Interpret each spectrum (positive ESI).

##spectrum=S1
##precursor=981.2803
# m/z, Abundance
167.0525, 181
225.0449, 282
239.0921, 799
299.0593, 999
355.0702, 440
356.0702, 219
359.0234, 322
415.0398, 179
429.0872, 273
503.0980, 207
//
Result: Likely siloxane background ion. RT 670 s.

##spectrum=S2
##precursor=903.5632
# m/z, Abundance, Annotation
520.2455, 74, 
553.2194, 72, C34H33O7+
592.2694, 60, C37H38NO6+
593.2842, 51, 
607.2592, 70, 
625.2561, 60, 
675.3163, 999, C40H43N4O6+
676.3214, 338, 
677.3161, 109, 
903.5603, 501, precursor
//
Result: Ion C55H75N4O7+, likely [M+H]+ of C55H74N4O7; structure open. A better scan would help confirm this. RT 620 s.

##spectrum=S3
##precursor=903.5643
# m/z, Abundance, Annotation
520.2458, 221, 
533.2529, 180, 
548.2806, 150, C36H38NO4+
591.2607, 999, C35H35N4O5+
592.2624, 509, 
593.2722, 494, 
594.2798, 190, 
609.2690, 438, C35H37N4O6+
610.2743, 180, 
903.5601, 498, precursor
//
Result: Ion C55H75N4O7+, likely [M+H]+ of C55H74N4O7; structure open. Class: Tetrapyrroles and derivatives. RT 596 s.

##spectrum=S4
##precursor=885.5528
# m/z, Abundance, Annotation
547.2322, 805, C33H31N4O4+
548.2344, 295, 
549.2390, 72, 
579.2615, 99, C34H35N4O5+
580.2584, 41, 
606.2459, 298, C35H34N4O6+•
607.2535, 999, C35H35N4O6+
608.2559, 396, 
609.2657, 72, 
885.5534, 270, precursor
//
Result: Ion C55H73N4O6+, likely [M+H]+ of C55H72N4O6; structure open. RT 687 s.
Candidates for C55H72N4O6 [M+H]+, with the chance of each: C=CC1=C(C)C2=NC1=CC1=NC(=C(CC)C1=CO)C=c1[nH]c3c(c1C)C(=O)C(C(=O)OC)C=3C1=NC(=C2)C(C)C1CCC(=O)OCC=C(C)CCCC(C)CCCC(C)CCCC(C)C: 30%; C=CC1=C(C)C2=NC1=CC1=NC(=CC3=NC4=C(C5=NC(=C2)C(C)C5CCC(=O)OCC=C(C)CCCC(C)CCCC(C)CCCC(C)C)C(O)(C(=O)OC)C(=O)C4=C3C)C(CC)=C1C: 7%; C=CC1=C2C=C3N=C(C=c4[nH]c5c(c4C)C(=O)C(C(=O)OC)C=5C4=NC(=CC(=N2)C1=CO)C(C)C4CCC(=O)OCC=C(C)CCCC(C)CCCC(C)CCCC(C)C)C(CC)=C3C: 4%; none of these: 59%

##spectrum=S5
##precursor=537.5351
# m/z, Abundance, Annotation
281.2938, 133, C18H37N2+
282.2776, 999, C18H36NO+
283.2797, 205, 
299.3054, 110, C18H39N2O+
//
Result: Tentatively N-[2-(hexadecanoylamino)ethyl]hexadecanamide, CCCCCCCCCCCCCCCC(=O)NCCNC(=O)CCCCCCCCCCCCCCC or a related isomer (C34H68N2O2, [M+H]+). Class: Fatty Acyls. RT 624 s.
Candidates for C34H68N2O2 [M+H]+, with the chance of each: N-[2-(hexadecanoylamino)ethyl]hexadecanamide, CCCCCCCCCCCCCCCC(=O)NCCNC(=O)CCCCCCCCCCCCCCC: 68%; none of these: 32%

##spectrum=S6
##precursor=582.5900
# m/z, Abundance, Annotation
281.2933, 236, 
282.2775, 999, C18H36NO+
283.2793, 209, 
299.3028, 254, 
300.3064, 76, 
537.5323, 41, C34H69N2O2+
//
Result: [M+NH4]+ of C36H72N2O2; probably N-[2-(hexadecanoylamino)ethyl]octadecanamide, CCCCCCCCCCCCCCCCCC(=O)NCCNC(=O)CCCCCCCCCCCCCCC or a near isomer. RT 624 s.
Candidates for C36H72N2O2 [M+NH4]+, with the chance of each: N-[2-(hexadecanoylamino)ethyl]octadecanamide, CCCCCCCCCCCCCCCCCC(=O)NCCNC(=O)CCCCCCCCCCCCCCC: 71%; none of these: 29%

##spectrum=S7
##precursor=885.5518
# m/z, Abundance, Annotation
459.2151, 134, 
533.2607, 170, 
592.2664, 133, C37H38NO6+
593.2496, 247, C35H35N3O6+•
594.2742, 127, 
605.2379, 626, C35H33N4O6+
606.2465, 202, C35H34N4O6+•
615.4933, 159, C46H63+
883.5385, 225, 
885.5505, 999, precursor
//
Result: Tentative composition C55H73N4O6+. A better scan would help confirm this. RT 673 s.
Candidates for C55H72N4O6 [M+H]+, with the chance of each: Pheophytin-b, C=Cc1c(C)c2cc3nc(c4c5[nH]c(cc6nc(cc1[nH]2)C(C=O)=C6CC)c(C)c5C(=O)C4C(=O)OC)C(CCC(=O)OCC=C(C)CCCC(C)CCCC(C)CCCC(C)C)C3C: 13%; C=CC1=C(C)c2cc3[nH]c(c4c5nc(cc6[nH]c(cc1n2)c(C=O)c6CC)C(C)=C5C(=O)C4C(=O)OC)C(CCC(=O)OCC=C(C)CCCC(C)CCCC(C)CCCC(C)C)C3C: 6%; C=Cc1c(C=O)c2cc3nc(c4c5[nH]c(cc6nc(cc1[nH]2)C(C)=C6CC)c(C)c5C(=O)C4C(=O)OC)C(CCC(=O)OCC=C(C)CCCC(C)CCCC(C)CCCC(C)C)C3C: 3%; none of these: 78%

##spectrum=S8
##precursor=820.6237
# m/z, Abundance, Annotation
107.0471, 34, C5H8NaO+
131.0439, 35, 
175.1479, 40, C13H19+
197.1308, 31, 
262.2501, 143, C16H33NNa+
294.0408, 33, 
329.2136, 29, C24H27N+•
431.2581, 30, 
801.5557, 53, 
820.6245, 999, precursor
//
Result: Likely the lipid HexCer 40:2;O3 (C46H87NO9, [M+Na]+). Another ion of the same compound would help confirm this. RT 609 s.

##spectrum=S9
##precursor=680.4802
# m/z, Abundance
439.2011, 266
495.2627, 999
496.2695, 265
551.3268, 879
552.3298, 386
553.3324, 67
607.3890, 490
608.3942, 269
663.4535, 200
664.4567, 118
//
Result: Tentative composition C42H67NO4P+. RT 616 s.

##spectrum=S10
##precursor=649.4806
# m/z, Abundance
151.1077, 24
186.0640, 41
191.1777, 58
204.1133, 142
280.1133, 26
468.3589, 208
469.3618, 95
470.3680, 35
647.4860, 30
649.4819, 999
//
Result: Fragments with one fitting formula: 151.1077 C5H15N2O3+. No confident formula. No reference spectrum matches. RT 574 s.

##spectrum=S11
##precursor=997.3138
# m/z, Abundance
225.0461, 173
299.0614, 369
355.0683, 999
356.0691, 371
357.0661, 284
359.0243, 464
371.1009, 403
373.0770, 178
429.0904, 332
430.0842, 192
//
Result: Likely siloxane background ion. RT 658 s.

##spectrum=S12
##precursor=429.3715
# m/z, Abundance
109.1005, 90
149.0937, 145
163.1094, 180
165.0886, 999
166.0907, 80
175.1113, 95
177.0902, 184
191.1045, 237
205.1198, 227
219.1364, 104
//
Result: Ion formula C29H49O2+; adduct and structure open. A better scan would help confirm this. Some main peaks are unassigned, so the spectrum may be mixed. RT 594 s.

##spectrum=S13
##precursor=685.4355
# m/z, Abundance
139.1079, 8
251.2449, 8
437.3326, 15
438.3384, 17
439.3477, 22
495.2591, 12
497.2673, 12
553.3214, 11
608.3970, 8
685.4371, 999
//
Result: Tentative composition C42H63NaO4P+. Another ion of the same compound would help confirm this. RT 618 s.

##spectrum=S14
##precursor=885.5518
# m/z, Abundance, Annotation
547.2326, 836, C33H31N4O4+
548.2357, 322, 
549.2395, 60, 
579.2601, 105, C34H35N4O5+
606.2465, 308, C35H34N4O6+•
607.2539, 999, C35H35N4O6+
608.2567, 402, 
609.2642, 122, 
885.5517, 263, precursor
//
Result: Ion C55H73N4O6+, likely [M+H]+ of C55H72N4O6; structure open. Class: Tetrapyrroles and derivatives. RT 685 s.
Candidates for C55H72N4O6 [M+H]+, with the chance of each: C=CC1=C(C)C2=NC1=CC1=NC(=C(CC)C1=CO)C=c1[nH]c3c(c1C)C(=O)C(C(=O)OC)C=3C1=NC(=C2)C(C)C1CCC(=O)OCC=C(C)CCCC(C)CCCC(C)CCCC(C)C: 30%; C=CC1=C(C)C2=NC1=CC1=NC(=CC3=NC4=C(C5=NC(=C2)C(C)C5CCC(=O)OCC=C(C)CCCC(C)CCCC(C)CCCC(C)C)C(O)(C(=O)OC)C(=O)C4=C3C)C(CC)=C1C: 7%; C=CC1=C2C=C3N=C(C=c4[nH]c5c(c4C)C(=O)C(C(=O)OC)C=5C4=NC(=CC(=N2)C1=CO)C(C)C4CCC(=O)OCC=C(C)CCCC(C)CCCC(C)CCCC(C)C)C(CC)=C3C: 4%; none of these: 59%

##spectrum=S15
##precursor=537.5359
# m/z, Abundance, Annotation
281.2933, 129, 
282.2777, 999, C18H36NO+
283.2823, 159, 
299.3040, 118, C18H39N2O+
//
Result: Tentatively N-[2-(hexadecanoylamino)ethyl]hexadecanamide, CCCCCCCCCCCCCCCC(=O)NCCNC(=O)CCCCCCCCCCCCCCC or a related isomer (C34H68N2O2, [M+H]+). Class: Fatty Acyls. RT 626 s.
Candidates for C34H68N2O2 [M+H]+, with the chance of each: N-[2-(hexadecanoylamino)ethyl]hexadecanamide, CCCCCCCCCCCCCCCC(=O)NCCNC(=O)CCCCCCCCCCCCCCC: 68%; none of these: 32%

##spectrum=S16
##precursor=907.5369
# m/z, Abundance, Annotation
553.2194, 999, C33H30N4NaO3+
554.2222, 360, 
555.2329, 217, C30H34N3NaO6+•
556.2193, 53, C33H31N3NaO4+
597.2150, 109, 
628.2214, 53, 
629.2360, 309, 
630.2389, 127, 
907.5311, 120, precursor
//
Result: Tentative composition C55H72N4NaO6+. RT 683 s.
Candidates for C55H72N4O6 [M+Na]+, with the chance of each: Pheophytin-b, C=Cc1c(C)c2cc3nc(c4c5[nH]c(cc6nc(cc1[nH]2)C(C=O)=C6CC)c(C)c5C(=O)C4C(=O)OC)C(CCC(=O)OCC=C(C)CCCC(C)CCCC(C)CCCC(C)C)C3C: 12%; none of these: 88%

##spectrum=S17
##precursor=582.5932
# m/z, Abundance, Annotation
281.2925, 275, 
282.2782, 999, C18H36NO+
283.2814, 157, 
299.3044, 417, C18H39N2O+
537.5275, 54, 
//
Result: [M+NH4]+ of C36H72N2O2; probably N-[2-(hexadecanoylamino)ethyl]octadecanamide, CCCCCCCCCCCCCCCCCC(=O)NCCNC(=O)CCCCCCCCCCCCCCC or a near isomer. RT 625 s.
Candidates for C36H72N2O2 [M+NH4]+, with the chance of each: N-[2-(hexadecanoylamino)ethyl]octadecanamide, CCCCCCCCCCCCCCCCCC(=O)NCCNC(=O)CCCCCCCCCCCCCCC: 71%; none of these: 29%

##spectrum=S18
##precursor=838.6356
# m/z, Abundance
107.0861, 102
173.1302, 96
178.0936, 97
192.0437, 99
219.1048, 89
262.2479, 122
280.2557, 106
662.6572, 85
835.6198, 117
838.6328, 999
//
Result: Ion formula C46H89NNaO10+; adduct and structure open. Another ion of the same compound would help confirm this. RT 593 s.

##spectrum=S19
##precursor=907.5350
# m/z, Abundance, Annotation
553.2194, 999, C33H30N4NaO3+
554.2225, 326, 
555.2261, 67, 
597.2112, 60, C34H30N4NaO5+
629.2357, 367, 
630.2380, 125, 
907.5328, 158, precursor
//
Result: Tentative composition C55H72N4NaO6+. RT 686 s.
Candidates for C55H72N4O6 [M+Na]+, with the chance of each: Pheophytin-b, C=Cc1c(C)c2cc3nc(c4c5[nH]c(cc6nc(cc1[nH]2)C(C=O)=C6CC)c(C)c5C(=O)C4C(=O)OC)C(CCC(=O)OCC=C(C)CCCC(C)CCCC(C)CCCC(C)C)C3C: 13%; none of these: 87%

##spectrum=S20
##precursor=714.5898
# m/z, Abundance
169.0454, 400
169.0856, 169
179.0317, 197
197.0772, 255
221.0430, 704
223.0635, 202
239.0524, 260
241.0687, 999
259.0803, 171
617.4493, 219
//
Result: No confident formula. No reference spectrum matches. RT 597 s.

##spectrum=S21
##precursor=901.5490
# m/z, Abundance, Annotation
545.2180, 282, C33H29N4O4+
546.2203, 78, 
563.2289, 42, C33H31N4O5+
573.2133, 159, C34H29N4O5+
574.2121, 64, 
605.2410, 999, C35H33N4O6+
606.2413, 387, 
607.2343, 83, 
623.2486, 350, C35H35N4O7+
624.2557, 97, 
//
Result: Tentatively C=Cc1c(C)c2cc3nc(c4c5[nH]c(cc6nc(cc1[nH]2)C(C=O)=C6CC)c(C)c5C(=O)C4(O)C(=O)OC)C(CCC(=O)OCC=C(C)CCCC(C)CCCC(C)CCCC(C)C)C3C or a related isomer (C55H72N4O7, [M+H]+). RT 669 s.
Candidates for C55H72N4O7 [M+H]+, with the chance of each: C=Cc1c(C)c2cc3nc(c4c5[nH]c(cc6nc(cc1[nH]2)C(C=O)=C6CC)c(C)c5C(=O)C4(O)C(=O)OC)C(CCC(=O)OCC=C(C)CCCC(C)CCCC(C)CCCC(C)C)C3C: 51%; none of these: 49%

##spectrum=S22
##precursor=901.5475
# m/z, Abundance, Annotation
545.2151, 371, 
546.2166, 323, C34H30N2O5+•
573.2178, 142, 
574.2054, 172, 
605.2408, 999, C35H33N4O6+
606.2433, 466, 
607.2357, 272, 
621.2205, 79, 
623.2501, 519, C35H35N4O7+
624.2476, 104, 
//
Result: Ion C55H73N4O7+, likely [M+H]+ of C55H72N4O7; structure open. Class: Tetrapyrroles and derivatives. RT 670 s.
Candidates for C55H72N4O7 [M+H]+, with the chance of each: C=Cc1c(C)c2cc3nc(c4c5[nH]c(cc6nc(cc1[nH]2)C(C=O)=C6CC)c(C)c5C(=O)C4(O)C(=O)OC)C(CCC(=O)OCC=C(C)CCCC(C)CCCC(C)CCCC(C)C)C3C: 52%; none of these: 48%

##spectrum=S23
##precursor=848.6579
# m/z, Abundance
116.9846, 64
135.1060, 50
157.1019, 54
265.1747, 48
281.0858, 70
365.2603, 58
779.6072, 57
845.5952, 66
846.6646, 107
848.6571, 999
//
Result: Tentative composition C48H91NNaO9+. Another ion of the same compound would help confirm this. RT 657 s.

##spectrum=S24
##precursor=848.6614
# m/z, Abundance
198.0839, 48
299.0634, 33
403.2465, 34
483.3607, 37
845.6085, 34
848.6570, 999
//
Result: Tentative composition C48H91NNaO9+. Another ion of the same compound would help confirm this. RT 654 s.

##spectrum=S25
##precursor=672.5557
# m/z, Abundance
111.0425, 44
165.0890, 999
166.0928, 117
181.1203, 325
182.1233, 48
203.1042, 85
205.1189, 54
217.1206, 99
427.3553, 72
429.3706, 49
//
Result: Tentative composition C42H74NO5+. A better scan would help confirm this. Some main peaks are unassigned, so the spectrum may be mixed. RT 573 s.

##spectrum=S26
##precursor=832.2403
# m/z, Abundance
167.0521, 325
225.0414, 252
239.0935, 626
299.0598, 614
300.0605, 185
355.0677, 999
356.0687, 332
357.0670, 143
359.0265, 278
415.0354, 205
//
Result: Likely siloxane background ion. RT 631 s.

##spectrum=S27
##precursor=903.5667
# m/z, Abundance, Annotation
519.2367, 338, 
520.2424, 890, C29H34N3O6+
521.2496, 300, C29H35N3O6+•
563.2272, 217, C33H31N4O5+
593.2752, 190, C35H37N4O5+
606.2819, 554, C38H40NO6+
623.2521, 202, C35H35N4O7+
885.5504, 263, C55H73N4O6+
886.5594, 275, C55H74N4O6+•
903.5638, 999, precursor
//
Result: Tentative composition C55H75N4O7+. A better scan would help confirm this. RT 642 s.

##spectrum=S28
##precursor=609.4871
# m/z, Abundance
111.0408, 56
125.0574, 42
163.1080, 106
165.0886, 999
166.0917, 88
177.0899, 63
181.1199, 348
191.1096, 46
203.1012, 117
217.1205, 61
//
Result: Tentative composition C40H65O4+. A better scan would help confirm this. Some main peaks are unassigned, so the spectrum may be mixed. RT 575 s.

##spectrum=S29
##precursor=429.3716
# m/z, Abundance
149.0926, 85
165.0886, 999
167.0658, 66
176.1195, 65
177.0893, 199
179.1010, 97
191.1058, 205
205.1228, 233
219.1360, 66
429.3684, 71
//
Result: Ion formula C29H49O2+; adduct and structure open. A better scan would help confirm this. Some main peaks are unassigned, so the spectrum may be mixed. RT 592 s.

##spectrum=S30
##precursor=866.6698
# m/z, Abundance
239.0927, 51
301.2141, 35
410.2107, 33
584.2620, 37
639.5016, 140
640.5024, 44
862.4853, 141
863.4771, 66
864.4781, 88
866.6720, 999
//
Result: Ion formula C48H93NNaO10+; adduct and structure open. Another ion of the same compound would help confirm this. RT 633 s.

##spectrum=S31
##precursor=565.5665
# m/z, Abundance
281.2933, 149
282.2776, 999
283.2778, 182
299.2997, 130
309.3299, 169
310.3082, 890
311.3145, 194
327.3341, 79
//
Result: Ion formula C36H73N2O2+; adduct and structure open. A better scan would help confirm this. RT 686 s.

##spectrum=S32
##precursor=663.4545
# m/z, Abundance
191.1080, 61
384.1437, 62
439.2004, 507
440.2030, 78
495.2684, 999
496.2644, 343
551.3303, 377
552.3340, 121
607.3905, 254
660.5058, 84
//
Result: Ion formula C42H64O4P+; adduct and structure open. A better scan would help confirm this. RT 619 s.

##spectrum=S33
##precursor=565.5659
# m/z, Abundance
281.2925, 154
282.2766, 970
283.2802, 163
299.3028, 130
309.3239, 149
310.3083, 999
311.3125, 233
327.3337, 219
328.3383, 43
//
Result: Ion formula C36H73N2O2+; adduct and structure open. A better scan would help confirm this. RT 688 s.

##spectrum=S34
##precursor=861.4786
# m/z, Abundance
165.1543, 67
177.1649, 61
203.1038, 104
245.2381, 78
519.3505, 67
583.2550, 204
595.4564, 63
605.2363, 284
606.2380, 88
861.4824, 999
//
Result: No confident formula. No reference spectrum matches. RT 622 s.

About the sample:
Organism or sample type: Atta texana
Acquired on: maXis
Sample: setting: fungus garden layer A; extract: dichloromethane-methanol (2:1); method: C18 reversed phase LC, maXis Q-TOF, ESI positive; material: fungus garden
Data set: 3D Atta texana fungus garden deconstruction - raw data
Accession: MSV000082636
